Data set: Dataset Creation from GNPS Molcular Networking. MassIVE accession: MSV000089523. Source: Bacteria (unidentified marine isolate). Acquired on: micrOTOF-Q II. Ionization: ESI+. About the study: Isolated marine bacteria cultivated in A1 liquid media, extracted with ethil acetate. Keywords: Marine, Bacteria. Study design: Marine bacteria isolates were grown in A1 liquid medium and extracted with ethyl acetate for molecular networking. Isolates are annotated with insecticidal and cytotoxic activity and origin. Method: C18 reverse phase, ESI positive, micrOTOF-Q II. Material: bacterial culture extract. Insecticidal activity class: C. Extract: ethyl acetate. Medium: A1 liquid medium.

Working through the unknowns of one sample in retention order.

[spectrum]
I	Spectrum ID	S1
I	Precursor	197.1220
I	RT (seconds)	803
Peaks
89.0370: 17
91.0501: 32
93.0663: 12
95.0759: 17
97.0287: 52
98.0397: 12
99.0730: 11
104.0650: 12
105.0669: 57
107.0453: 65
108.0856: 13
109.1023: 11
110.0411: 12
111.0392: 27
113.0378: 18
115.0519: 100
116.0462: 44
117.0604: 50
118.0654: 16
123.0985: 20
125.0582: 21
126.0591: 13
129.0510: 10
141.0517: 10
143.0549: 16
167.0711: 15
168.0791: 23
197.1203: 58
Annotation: Formula: undetermined. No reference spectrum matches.

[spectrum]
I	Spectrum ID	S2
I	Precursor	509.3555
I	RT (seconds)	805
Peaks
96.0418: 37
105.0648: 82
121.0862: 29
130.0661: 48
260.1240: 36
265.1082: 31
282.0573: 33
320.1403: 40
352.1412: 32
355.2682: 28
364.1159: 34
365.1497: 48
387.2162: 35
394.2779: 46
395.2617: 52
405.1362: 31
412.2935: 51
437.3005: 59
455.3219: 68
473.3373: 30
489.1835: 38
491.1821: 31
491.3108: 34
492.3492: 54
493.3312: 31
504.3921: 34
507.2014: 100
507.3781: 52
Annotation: Precursor loses 3 H2O to 455.3219. Low-mass fragments fit 105.0648 C3H9N2O2+. Formula: undetermined. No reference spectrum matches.

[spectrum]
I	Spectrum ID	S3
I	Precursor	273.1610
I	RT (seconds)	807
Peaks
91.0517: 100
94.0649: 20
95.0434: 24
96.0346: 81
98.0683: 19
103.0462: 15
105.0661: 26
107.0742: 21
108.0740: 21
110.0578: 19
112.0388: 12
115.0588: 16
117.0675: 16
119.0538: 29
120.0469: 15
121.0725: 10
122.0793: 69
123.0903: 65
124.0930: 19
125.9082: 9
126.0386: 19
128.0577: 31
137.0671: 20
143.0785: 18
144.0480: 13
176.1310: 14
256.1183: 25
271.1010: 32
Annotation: Ion formula C16H21N2O2+; adduct and structure open. A better scan would help confirm this.

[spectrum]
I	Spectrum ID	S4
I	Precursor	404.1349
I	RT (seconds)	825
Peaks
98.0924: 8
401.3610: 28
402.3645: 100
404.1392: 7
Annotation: Ion formula probably C16H23N5NaO4S+. This ion alone may not settle the call. Some main peaks are unassigned, so the spectrum may be mixed.

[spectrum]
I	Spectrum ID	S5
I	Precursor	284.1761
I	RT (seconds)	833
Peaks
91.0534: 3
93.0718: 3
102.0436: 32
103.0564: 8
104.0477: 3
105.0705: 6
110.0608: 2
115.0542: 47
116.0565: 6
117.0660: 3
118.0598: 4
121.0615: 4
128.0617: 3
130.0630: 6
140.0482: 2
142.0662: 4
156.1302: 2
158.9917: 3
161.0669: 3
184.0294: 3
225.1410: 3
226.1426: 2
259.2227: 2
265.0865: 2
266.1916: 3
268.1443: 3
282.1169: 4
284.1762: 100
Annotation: Low-mass fragments fit 115.0542 C9H7+, 105.0705 C8H9+. Formula: undetermined. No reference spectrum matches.

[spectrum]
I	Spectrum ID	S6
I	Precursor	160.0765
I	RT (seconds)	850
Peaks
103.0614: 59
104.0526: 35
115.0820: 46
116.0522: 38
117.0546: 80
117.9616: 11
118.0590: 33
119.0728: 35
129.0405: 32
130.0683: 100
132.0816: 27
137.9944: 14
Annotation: C10H10NO+; most likely C10H9NO as [M+H]+. No structure assigned. Some main peaks are unassigned, so the spectrum may be mixed.

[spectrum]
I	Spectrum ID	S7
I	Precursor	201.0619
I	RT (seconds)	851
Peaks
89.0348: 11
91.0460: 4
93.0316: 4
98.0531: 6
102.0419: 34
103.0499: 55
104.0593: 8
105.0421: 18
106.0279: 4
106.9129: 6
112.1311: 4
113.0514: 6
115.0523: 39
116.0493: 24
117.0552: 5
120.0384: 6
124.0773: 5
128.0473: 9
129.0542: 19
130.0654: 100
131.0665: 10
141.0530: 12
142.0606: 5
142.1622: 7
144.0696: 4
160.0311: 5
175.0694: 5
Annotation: Low-mass fragments fit 130.0654 C9H8N+, 116.0493 C8H6N+. Formula: undetermined. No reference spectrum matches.

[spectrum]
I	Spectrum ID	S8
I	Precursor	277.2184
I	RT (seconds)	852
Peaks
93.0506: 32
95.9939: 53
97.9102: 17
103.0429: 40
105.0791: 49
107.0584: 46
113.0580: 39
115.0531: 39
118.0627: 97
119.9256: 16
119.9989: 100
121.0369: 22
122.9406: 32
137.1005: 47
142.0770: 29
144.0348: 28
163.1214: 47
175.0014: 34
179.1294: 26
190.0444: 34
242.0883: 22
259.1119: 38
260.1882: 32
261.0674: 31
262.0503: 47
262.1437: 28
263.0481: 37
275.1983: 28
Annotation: Ion formula probably C18H29O2+. May be an in-source fragment. Some main peaks are unassigned, so the spectrum may be mixed.
